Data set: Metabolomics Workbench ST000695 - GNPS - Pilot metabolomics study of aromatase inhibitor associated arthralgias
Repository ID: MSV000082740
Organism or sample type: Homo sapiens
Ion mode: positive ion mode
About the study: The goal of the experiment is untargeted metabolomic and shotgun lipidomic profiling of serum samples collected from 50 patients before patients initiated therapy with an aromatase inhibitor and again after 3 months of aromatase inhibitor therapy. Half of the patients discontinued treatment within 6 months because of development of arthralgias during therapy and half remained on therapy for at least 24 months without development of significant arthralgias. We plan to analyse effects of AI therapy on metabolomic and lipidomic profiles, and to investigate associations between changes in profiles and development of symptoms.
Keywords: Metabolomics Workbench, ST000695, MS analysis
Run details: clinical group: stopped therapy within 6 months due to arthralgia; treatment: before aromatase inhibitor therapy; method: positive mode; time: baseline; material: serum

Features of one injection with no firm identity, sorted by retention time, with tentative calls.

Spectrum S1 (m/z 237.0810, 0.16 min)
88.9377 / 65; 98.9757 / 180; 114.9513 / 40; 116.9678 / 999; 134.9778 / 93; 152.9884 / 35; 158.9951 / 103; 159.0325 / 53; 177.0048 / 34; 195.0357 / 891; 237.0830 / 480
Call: Reads as calcium adduct ion (CaC8H21O3S+). (p = 0.93)

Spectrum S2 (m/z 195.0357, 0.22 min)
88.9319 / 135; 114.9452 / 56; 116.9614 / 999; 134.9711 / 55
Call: Reads as inorganic or metal-containing ion. (p = 0.80)

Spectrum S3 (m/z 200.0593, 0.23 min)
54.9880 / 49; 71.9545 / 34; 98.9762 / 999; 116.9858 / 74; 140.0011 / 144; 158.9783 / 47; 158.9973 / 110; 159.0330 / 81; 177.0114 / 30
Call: Reads as calcium adduct ion (CaC7H14NO3+). (p = 0.58)

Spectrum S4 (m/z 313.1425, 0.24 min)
91.0548 / 999 C7H7+; 116.9698 / 50; 118.0864 / 131; 119.0919 / 101; 149.0240 / 882 C8H5O3+; 205.0840 / 471; 295.2223 / 127; 296.2392 / 128
Call: Likely Benzyl butyl phthalate, CCCCOC(=O)c1ccccc1C(=O)OCc1ccccc1 or a close isomer (C19H20O4, [M+H]+). Likely class: Benzene and substituted derivatives. A better scan would help confirm this. (p = 0.79).
Ranked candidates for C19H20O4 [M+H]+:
- Benzyl butyl phthalate, CCCCOC(=O)c1ccccc1C(=O)OCc1ccccc1, p=0.79
- other, p=0.21

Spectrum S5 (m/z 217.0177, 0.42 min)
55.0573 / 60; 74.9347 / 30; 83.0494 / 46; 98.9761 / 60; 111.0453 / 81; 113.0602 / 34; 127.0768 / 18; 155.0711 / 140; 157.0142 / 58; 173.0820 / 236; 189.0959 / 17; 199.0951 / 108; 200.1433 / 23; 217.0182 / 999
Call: By mass alone: 111.0453 C6H7O2+. No formula scored well. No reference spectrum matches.

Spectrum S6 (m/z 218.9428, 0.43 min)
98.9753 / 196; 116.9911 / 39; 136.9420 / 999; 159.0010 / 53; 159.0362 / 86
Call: Reads as inorganic or metal-containing ion. (p = 0.80)

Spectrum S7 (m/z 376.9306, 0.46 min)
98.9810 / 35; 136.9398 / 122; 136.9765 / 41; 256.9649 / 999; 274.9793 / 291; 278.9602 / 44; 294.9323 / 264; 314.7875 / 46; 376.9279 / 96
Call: Reads as inorganic or metal-containing ion. (p = 0.80)

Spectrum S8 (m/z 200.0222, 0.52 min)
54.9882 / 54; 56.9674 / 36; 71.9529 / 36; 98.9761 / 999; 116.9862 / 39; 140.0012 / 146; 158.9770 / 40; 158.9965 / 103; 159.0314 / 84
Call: Reads as calcium adduct ion (CaC6H10NO4+). (p = 0.80)

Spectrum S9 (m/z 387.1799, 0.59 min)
77.0406 / 45; 79.0542 / 26; 105.0702 / 818 C8H9+; 119.0486 / 52 C8H7O+; 121.0640 / 70 C8H9O+; 195.0367 / 49; 267.1217 / 99 C14H19O5+; 327.0769 / 98; 363.8908 / 55; 370.1935 / 25; 373.8992 / 25; 387.1816 / 999 C22H27O6+ (precursor)
Call: Ion C22H27O6+, likely [M+H]+ of C22H26O6; structure open. A better scan would help confirm this. (p = 0.86).
Ranked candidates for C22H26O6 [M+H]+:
- Cc1ccc(C2OC3COC(c4ccc(C)cc4)OC3C(C(O)CO)O2)cc1, p=0.46
- Cc1ccc(C2OCC(C3OC(c4ccc(C)cc4)OC3C(O)CO)O2)cc1, p=0.05
- Cc1ccc(C2OCC(C(O)C(O)C3COC(c4ccc(C)cc4)O3)O2)cc1, p=0.03
- other, p=0.46

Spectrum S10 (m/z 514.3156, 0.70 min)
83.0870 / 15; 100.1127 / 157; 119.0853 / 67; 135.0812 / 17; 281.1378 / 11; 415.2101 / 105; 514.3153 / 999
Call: Candidate ion formulas, none certain: C30H44NO6+ (100% of fragment height). If C30H44NO6+: assigned ions: 415.2101 C24H31O6+, 281.1378 C15H21O5+, 135.0812 C9H11O+, 119.0853 C9H11+, 100.1127 C6H14N+, 83.0870 C6H11+. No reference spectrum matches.

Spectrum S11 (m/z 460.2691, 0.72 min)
107.0858 / 25; 119.0858 / 475 C9H11+; 135.0800 / 141 C9H11O+; 281.1381 / 80 C15H21O5+; 415.2122 / 725 C24H31O6+; 460.2701 / 999 C26H38NO6+ (precursor)
Call: Ion formula probably C26H38NO6+. (p = 0.59)

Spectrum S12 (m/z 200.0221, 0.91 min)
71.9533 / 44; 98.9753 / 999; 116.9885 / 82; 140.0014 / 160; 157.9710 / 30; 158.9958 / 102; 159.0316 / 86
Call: Reads as calcium adduct ion (CaC6H10NO4+). (p = 0.80)

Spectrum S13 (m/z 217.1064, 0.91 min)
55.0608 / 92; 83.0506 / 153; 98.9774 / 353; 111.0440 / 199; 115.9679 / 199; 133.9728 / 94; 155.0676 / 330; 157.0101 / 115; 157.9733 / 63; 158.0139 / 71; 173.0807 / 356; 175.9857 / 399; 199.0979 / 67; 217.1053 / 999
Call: Ion formula C10H17O5+; adduct and structure open.

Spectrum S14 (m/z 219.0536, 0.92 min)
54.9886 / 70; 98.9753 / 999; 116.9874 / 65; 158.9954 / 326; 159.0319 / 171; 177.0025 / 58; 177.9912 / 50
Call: Reads as metal adduct ion. (p = 0.60)

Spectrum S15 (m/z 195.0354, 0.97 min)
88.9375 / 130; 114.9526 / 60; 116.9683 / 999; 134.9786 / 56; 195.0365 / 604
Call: Reads as inorganic or metal-containing ion. (p = 0.80)
